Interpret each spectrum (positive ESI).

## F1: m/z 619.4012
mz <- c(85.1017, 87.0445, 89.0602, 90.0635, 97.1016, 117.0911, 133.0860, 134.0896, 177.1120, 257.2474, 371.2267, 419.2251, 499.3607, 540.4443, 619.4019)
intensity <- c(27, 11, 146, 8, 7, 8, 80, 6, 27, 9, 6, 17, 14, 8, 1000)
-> Tentatively CCCCCCCCCCCC(=O)OCCOCCOCCOCCOCCOCCOCCOCCOCCO or a related isomer (C30H60O11, [M+Na]+). Likely class: Fatty Acyls. Another ion of the same compound would help confirm this. It comes off at 5.4 min.
Peak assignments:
- 85.1017: C6H13+
- 87.0445: C4H7O2+
- 89.0602: C4H9O2+
- 97.1016: C7H13+
- 117.0911: C6H13O2+
- 133.0860: C6H13O3+
- 177.1120: C8H17O4+
- 257.2474: C16H33O2+
- 371.2267: C16H35O9+
- 419.2251: C18H36NaO9+
- 499.3607: C26H52NaO7+ (loss of C4H8O4)
- 619.4019: C30H60NaO11+ (precursor)

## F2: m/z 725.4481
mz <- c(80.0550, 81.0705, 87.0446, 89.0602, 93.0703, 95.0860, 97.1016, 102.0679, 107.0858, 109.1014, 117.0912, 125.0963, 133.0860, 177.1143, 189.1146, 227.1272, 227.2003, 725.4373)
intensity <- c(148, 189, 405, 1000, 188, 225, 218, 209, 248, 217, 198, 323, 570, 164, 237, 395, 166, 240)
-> Ion C34H70KO13+, likely [M+K]+ of C34H70O13; structure open. Likely class: Organooxygen compounds. Another ion of the same compound would help confirm this. It comes off at 5.2 min.
Peak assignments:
- 81.0705: C6H9+
- 87.0446: C4H7O2+
- 89.0602: C4H9O2+
- 93.0703: C7H9+
- 95.0860: C7H11+
- 97.1016: C7H13+
- 107.0858: C8H11+
- 109.1014: C8H13+
- 117.0912: C6H13O2+
- 125.0963: C8H13O+
- 133.0860: C6H13O3+
- 227.1272: C12H19O4+
- 227.2003: C14H27O2+
- 725.4373: C34H70KO13+ (precursor)

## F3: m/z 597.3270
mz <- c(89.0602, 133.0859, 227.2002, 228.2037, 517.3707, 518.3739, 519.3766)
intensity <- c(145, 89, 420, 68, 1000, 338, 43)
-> Tentatively CCCCCCCCCCCCOCCOCCOCCOCCOCCOCCOCCOS(=O)(=O)O or a related isomer (C26H54O11S, [M+Na]+). Likely class: Organic sulfuric acids and derivatives. Another ion of the same compound would help confirm this. It comes off at 5.5 min.
Peak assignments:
- 89.0602: C4H9O2+
- 133.0859: C6H13O3+
- 227.2002: C14H27O2+
- 517.3707: C26H54NaO8+ (loss of SO3)

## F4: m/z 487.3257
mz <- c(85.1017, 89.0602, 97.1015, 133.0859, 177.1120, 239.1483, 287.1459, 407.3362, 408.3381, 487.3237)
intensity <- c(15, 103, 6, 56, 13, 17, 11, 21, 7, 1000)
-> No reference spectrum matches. Candidate ion formulas, none certain: C26H47O8+ (86% of fragment height). Top candidate: [M+H]+ of C26H46O8. If C26H47O8+: fragment formulas: 239.1483 C10H23O6+, 177.1120 C8H17O4+, 133.0859 C6H13O3+, 97.1015 C7H13+, 89.0602 C4H9O2+, 85.1017 C6H13+. It comes off at 5.4 min.

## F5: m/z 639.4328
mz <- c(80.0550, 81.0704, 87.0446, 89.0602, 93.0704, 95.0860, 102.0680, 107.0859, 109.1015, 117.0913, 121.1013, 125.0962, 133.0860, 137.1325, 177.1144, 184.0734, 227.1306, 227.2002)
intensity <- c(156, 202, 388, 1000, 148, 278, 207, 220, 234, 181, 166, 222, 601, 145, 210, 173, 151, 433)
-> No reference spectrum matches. Candidate ion formulas, none certain: C33H59N4O8+ (92% of fragment height); C31H64N2O9P+ (92% of fragment height). Low-mass fragments fit 137.1325 C10H17+, 133.0860 C6H13O3+, 125.0962 C8H13O+, 121.1013 C9H13+, 117.0913 C6H13O2+, 109.1015 C8H13+, 107.0859 C8H11+, 95.0860 C7H11+, 93.0704 C7H9+, 89.0602 C4H9O2+, 87.0446 C4H7O2+, 81.0704 C6H9+. Often a marker: 133.0860 (polyethylene glycol unit), 89.0602 (polyethylene glycol unit); isomers are possible. It comes off at 5.2 min.

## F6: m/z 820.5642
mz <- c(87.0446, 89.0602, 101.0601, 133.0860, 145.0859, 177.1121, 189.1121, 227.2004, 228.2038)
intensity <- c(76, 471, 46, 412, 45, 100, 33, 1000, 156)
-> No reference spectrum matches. No formula scored well. Low-mass fragments fit 133.0860 C6H13O3+, 89.0602 C4H9O2+, 87.0446 C4H7O2+. Often a marker: 133.0860 (polyethylene glycol unit), 89.0602 (polyethylene glycol unit); isomers are possible. It comes off at 5.2 min.

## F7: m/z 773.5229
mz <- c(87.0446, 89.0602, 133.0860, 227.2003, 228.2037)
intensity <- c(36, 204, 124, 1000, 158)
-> Likely CCCCCCCCCCCC(=O)OCCOCCOCCOCCOCCOCCOCCOCCOCCOCCOCCOCCOCCO or a close isomer (C38H76O15, [M+H]+). Likely class: Fatty Acyls. It comes off at 5.4 min.
Ranked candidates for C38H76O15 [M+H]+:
- CCCCCCCCCCCC(=O)OCCOCCOCCOCCOCCOCCOCCOCCOCCOCCOCCOCCOCCO: 0.73
- none of these: 0.27
Peak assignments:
- 89.0602: C4H9O2+
- 133.0860: C6H13O3+
- 227.2003: C14H27O2+

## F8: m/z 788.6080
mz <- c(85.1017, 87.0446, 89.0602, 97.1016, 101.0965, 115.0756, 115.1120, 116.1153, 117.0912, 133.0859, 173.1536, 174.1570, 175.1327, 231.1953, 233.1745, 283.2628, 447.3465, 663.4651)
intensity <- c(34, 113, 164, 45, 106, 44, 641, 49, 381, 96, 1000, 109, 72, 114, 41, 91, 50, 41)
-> Ion C40H86NO13+, likely [M+NH4]+ of C40H82O13; structure open. Likely class: Organooxygen compounds. It comes off at 5.8 min.
Ranked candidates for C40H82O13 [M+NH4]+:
- CCCCOCC(C)OCC(C)OCC(C)OCC(C)OCC(C)OCC(C)OCC(C)OCC(C)OCC(C)OCC(C)OCC(C)OCC(C)O: 0.49
- CCCCOC(C)COC(C)COC(C)COC(C)COC(C)COC(C)COC(C)COC(C)COC(C)COC(C)COC(C)COC(C)CO: 0.15
- none of these: 0.36
Peak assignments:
- 87.0446: C4H7O2+
- 89.0602: C4H9O2+
- 97.1016: C7H13+
- 101.0965: C6H13O+
- 115.0756: C6H11O2+
- 115.1120: C7H15O+
- 117.0912: C6H13O2+
- 133.0859: C6H13O3+
- 173.1536: C10H21O2+
- 175.1327: C9H19O3+
- 231.1953: C13H27O3+
- 233.1745: C12H25O4+
- 283.2628: C18H35O2+

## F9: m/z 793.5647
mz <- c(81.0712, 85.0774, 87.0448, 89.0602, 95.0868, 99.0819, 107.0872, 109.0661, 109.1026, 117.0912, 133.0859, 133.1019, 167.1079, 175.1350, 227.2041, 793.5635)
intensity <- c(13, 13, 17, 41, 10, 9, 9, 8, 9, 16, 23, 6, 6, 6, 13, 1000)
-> Tentatively CCCCCCCCCCCCCCCCOCCOCCOCCOCCOCCOCCOCCOCCOCCOCCOCCOCCO or a related isomer (C40H82O13, [M+Na]+). Another ion of the same compound would help confirm this. It comes off at 5.8 min.
Peak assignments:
- 87.0448: C4H7O2+
- 89.0602: C4H9O2+
- 117.0912: C6H13O2+
- 133.0859: C6H13O3+
- 133.1019: C10H13+
- 793.5635: C40H82NaO13+ (precursor)

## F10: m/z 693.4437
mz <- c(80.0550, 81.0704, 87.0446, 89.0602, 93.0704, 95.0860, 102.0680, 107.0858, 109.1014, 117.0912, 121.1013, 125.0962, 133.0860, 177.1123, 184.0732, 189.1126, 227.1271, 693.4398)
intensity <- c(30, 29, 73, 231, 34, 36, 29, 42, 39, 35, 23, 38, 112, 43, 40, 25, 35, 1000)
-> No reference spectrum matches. Candidate ion formulas, none certain: C35H65O13+ (96% of fragment height). Low-mass fragments fit 133.0860 C6H13O3+, 125.0962 C8H13O+, 121.1013 C9H13+, 117.0912 C6H13O2+, 109.1014 C8H13+, 107.0858 C8H11+, 95.0860 C7H11+, 93.0704 C7H9+, 89.0602 C4H9O2+, 87.0446 C4H7O2+, 81.0704 C6H9+. Often a marker: 133.0860 (polyethylene glycol unit), 89.0602 (polyethylene glycol unit); isomers are possible. It comes off at 5.2 min.

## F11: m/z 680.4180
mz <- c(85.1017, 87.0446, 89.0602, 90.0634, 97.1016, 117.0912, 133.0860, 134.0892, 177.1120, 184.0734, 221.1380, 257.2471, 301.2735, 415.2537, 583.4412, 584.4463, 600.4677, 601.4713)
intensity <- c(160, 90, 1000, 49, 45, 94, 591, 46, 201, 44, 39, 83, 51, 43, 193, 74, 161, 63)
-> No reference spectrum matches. Candidate ion formulas, none certain: C37H62NO8S+ (77% of fragment height). Low-mass fragments fit 133.0860 C6H13O3+, 117.0912 C6H13O2+, 89.0602 C4H9O2+, 87.0446 C4H7O2+, 85.1017 C6H13+. Often a marker: 133.0860 (polyethylene glycol unit), 89.0602 (polyethylene glycol unit); isomers are possible. It comes off at 5.4 min.

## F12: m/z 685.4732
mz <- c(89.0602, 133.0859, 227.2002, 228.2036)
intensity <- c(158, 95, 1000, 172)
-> Likely CCCCCCCCCCCC(=O)OCCOCCOCCOCCOCCOCCOCCOCCOCCOCCOCCO or a close isomer (C34H68O13, [M+H]+). Likely class: Fatty Acyls. It comes off at 5.4 min.
Ranked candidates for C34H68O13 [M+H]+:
- CCCCCCCCCCCC(=O)OCCOCCOCCOCCOCCOCCOCCOCCOCCOCCOCCO: 0.74
- none of these: 0.26
Peak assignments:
- 89.0602: C4H9O2+
- 133.0859: C6H13O3+
- 227.2002: C14H27O2+

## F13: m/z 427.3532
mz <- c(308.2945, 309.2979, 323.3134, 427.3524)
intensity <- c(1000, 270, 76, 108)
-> Tentatively CCCCCCCCC=CCCCCCCCC(=O)NCCN(CCO)CC(=O)O or a related isomer (C24H46N2O4, [M+H]+). Likely class: Carboxylic acids and derivatives. It comes off at 5.2 min.
Ranked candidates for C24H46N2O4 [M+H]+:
- CCCCCCCCC=CCCCCCCCC(=O)NCCN(CCO)CC(=O)O: 0.68
- CCCCCCCCC=CCCCCCCCC(=O)NCC[N+]([O-])(CC)CC(=O)O (in silico): 0.03
- none of these: 0.29
Peak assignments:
- 308.2945: C20H38NO+ (loss of C4H9NO3)
- 427.3524: C24H47N2O4+ (precursor)

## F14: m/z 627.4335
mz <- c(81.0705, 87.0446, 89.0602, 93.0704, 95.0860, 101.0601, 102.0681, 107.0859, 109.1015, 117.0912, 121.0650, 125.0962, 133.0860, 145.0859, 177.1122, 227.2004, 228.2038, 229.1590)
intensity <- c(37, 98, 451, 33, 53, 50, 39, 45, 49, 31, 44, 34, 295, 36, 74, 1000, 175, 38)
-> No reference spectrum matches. Candidate ion formulas, none certain: C31H63O12+ (90% of fragment height). Low-mass fragments fit 133.0860 C6H13O3+, 95.0860 C7H11+, 89.0602 C4H9O2+, 87.0446 C4H7O2+. Often a marker: 133.0860 (polyethylene glycol unit), 89.0602 (polyethylene glycol unit); isomers are possible. It comes off at 5.3 min.

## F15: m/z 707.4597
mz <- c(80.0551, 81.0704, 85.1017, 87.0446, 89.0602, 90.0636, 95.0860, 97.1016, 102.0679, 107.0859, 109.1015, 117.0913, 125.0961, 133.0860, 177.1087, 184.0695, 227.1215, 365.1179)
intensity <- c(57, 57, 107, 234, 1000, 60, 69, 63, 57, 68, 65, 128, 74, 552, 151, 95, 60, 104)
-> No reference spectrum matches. No formula scored well. Low-mass fragments fit 133.0860 C6H13O3+, 125.0961 C8H13O+, 117.0913 C6H13O2+, 109.1015 C8H13+, 107.0859 C8H11+, 97.1016 C7H13+, 95.0860 C7H11+, 89.0602 C4H9O2+, 87.0446 C4H7O2+, 85.1017 C6H13+, 81.0704 C6H9+. Often a marker: 133.0860 (polyethylene glycol unit), 89.0602 (polyethylene glycol unit); isomers are possible. It comes off at 5.4 min.

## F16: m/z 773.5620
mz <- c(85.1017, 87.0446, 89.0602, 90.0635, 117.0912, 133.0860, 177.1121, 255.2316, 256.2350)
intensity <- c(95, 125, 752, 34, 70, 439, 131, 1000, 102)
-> Ion formula probably C39H81O14+. It comes off at 5.6 min.
Peak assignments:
- 85.1017: C6H13+
- 87.0446: C4H7O2+
- 89.0602: C4H9O2+
- 117.0912: C6H13O2+
- 133.0860: C6H13O3+
- 177.1121: C8H17O4+
- 255.2316: C16H31O2+

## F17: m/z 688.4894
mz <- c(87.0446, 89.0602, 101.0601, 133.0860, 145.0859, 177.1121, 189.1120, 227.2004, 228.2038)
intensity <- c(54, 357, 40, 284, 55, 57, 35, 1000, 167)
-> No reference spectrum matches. Candidate ion formulas, none certain: C37H71NO8P+ (85% of fragment height). Low-mass fragments fit 145.0859 C7H13O3+, 133.0860 C6H13O3+, 89.0602 C4H9O2+, 87.0446 C4H7O2+. Often a marker: 133.0860 (polyethylene glycol unit), 89.0602 (polyethylene glycol unit); isomers are possible. It comes off at 5.2 min.

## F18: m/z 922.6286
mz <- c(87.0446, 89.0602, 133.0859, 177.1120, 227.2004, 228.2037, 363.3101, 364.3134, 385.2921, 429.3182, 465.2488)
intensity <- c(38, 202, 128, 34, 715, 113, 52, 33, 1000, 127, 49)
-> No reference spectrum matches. No formula scored well. Low-mass fragments fit 133.0859 C6H13O3+, 89.0602 C4H9O2+. Often a marker: 89.0602 (polyethylene glycol unit); isomers are possible. It comes off at 5.3 min.

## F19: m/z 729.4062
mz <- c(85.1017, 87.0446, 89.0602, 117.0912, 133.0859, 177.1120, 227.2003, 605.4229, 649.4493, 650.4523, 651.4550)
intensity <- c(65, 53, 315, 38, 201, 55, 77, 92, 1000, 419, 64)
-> Tentatively CCCCCCCCCCCCOCCOCCOCCOCCOCCOCCOCCOCCOCCOCCOS(=O)(=O)O or a related isomer (C32H66O14S, [M+Na]+). It comes off at 5.5 min.
Ranked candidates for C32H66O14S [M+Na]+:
- CCCCCCCCCCCCOCCOCCOCCOCCOCCOCCOCCOCCOCCOCCOS(=O)(=O)O: 0.69
- none of these: 0.31
Peak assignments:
- 85.1017: C6H13+
- 87.0446: C4H7O2+
- 89.0602: C4H9O2+
- 133.0859: C6H13O3+
- 177.1120: C8H17O4+
- 227.2003: C14H27O2+
- 605.4229: C30H62NaO10+ (loss of C2H4O4S)
- 649.4493: C32H66NaO11+ (loss of SO3)

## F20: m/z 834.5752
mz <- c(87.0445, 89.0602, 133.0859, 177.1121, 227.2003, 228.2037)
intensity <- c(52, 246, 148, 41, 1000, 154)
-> Likely CCCCCCCCCCCC(=O)OCCOCCOCCOCCOCCOCCOCCOCCOCCOCCOCCOCCOCCOCCO or a close isomer (C40H80O16, [M+NH4]+). Likely class: Fatty Acyls. It comes off at 5.4 min.
Ranked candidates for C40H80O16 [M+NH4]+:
- CCCCCCCCCCCC(=O)OCCOCCOCCOCCOCCOCCOCCOCCOCCOCCOCCOCCOCCOCCO: 0.75
- none of these: 0.25
Peak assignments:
- 87.0445: C4H7O2+
- 89.0602: C4H9O2+
- 133.0859: C6H13O3+
- 177.1121: C8H17O4+
- 227.2003: C14H27O2+

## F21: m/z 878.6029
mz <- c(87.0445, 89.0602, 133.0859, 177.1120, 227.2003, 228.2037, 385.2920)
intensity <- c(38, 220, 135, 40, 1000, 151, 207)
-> Likely CCCCCCCCCCCC(=O)OCCOCCOCCOCCOCCOCCOCCOCCOCCOCCOCCOCCOCCOCCOCCO or a close isomer (C42H84O17, [M+NH4]+). Likely class: Fatty Acyls. It comes off at 5.3 min.
Ranked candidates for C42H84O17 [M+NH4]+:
- CCCCCCCCCCCC(=O)OCCOCCOCCOCCOCCOCCOCCOCCOCCOCCOCCOCCOCCOCCOCCO: 0.75
- none of these: 0.25
Peak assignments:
- 89.0602: C4H9O2+
- 133.0859: C6H13O3+
- 227.2003: C14H27O2+

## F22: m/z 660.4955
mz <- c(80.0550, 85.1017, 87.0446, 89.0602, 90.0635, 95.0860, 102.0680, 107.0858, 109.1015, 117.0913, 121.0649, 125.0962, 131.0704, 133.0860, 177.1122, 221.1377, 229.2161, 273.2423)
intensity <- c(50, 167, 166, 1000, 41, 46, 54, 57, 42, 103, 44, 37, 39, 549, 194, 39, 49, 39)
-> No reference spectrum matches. No formula scored well. Low-mass fragments fit 133.0860 C6H13O3+, 117.0913 C6H13O2+, 107.0858 C8H11+, 89.0602 C4H9O2+, 87.0446 C4H7O2+, 85.1017 C6H13+. Often a marker: 133.0860 (polyethylene glycol unit), 89.0602 (polyethylene glycol unit); isomers are possible. It comes off at 5.2 min.

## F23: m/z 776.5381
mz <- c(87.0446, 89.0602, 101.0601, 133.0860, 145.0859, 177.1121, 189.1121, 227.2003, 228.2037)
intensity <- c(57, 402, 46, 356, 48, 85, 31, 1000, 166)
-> Ion formula probably C37H78NO15+. It comes off at 5.2 min.
Ranked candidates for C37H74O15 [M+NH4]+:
- CCCCCCCCCCCC(=O)OCCOCCOCCOCCOCC(O)COCCOCCOCCOCCOCCOCCOCCO (in silico): 0.05
- CCCCCCCCCCCC(=O)OCCOCCOCCOCCOCCOCCOCCOCC(O)COCCOCCOCCOCCO (in silico): 0.03
- CCCCCCCCCCCC(=O)OCCOCCOCCOCCOCCOCCOCCOCCOCCOCCOCCOCC(O)CO (in silico): 0.03
- none of these: 0.89
Peak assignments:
- 87.0446: C4H7O2+
- 89.0602: C4H9O2+
- 101.0601: C5H9O2+
- 133.0860: C6H13O3+
- 145.0859: C7H13O3+
- 177.1121: C8H17O4+
- 227.2003: C14H27O2+

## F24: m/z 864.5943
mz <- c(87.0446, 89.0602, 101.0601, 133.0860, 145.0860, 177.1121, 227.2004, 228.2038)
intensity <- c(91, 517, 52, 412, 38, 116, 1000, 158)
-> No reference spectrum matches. No formula scored well. Low-mass fragments fit 133.0860 C6H13O3+, 101.0601 C5H9O2+, 89.0602 C4H9O2+, 87.0446 C4H7O2+. Often a marker: 133.0860 (polyethylene glycol unit), 89.0602 (polyethylene glycol unit); isomers are possible. It comes off at 5.2 min.

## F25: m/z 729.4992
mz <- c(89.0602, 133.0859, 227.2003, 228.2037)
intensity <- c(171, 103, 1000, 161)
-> Likely CCCCCCCCCCCC(=O)OCCOCCOCCOCCOCCOCCOCCOCCOCCOCCOCCOCCO or a close isomer (C36H72O14, [M+H]+). Likely class: Fatty Acyls. It comes off at 5.4 min.
Ranked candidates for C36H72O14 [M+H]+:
- CCCCCCCCCCCC(=O)OCCOCCOCCOCCOCCOCCOCCOCCOCCOCCOCCOCCO: 0.74
- none of these: 0.26
Peak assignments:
- 89.0602: C4H9O2+
- 133.0859: C6H13O3+
- 227.2003: C14H27O2+

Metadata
Organism: Homo sapiens
Instrument: Q Exactive
Study design: Untargeted LC-MS/MS of human skin swabs collected after people interacted with public drinking fountains, as a course project.
Material: skin swab
Data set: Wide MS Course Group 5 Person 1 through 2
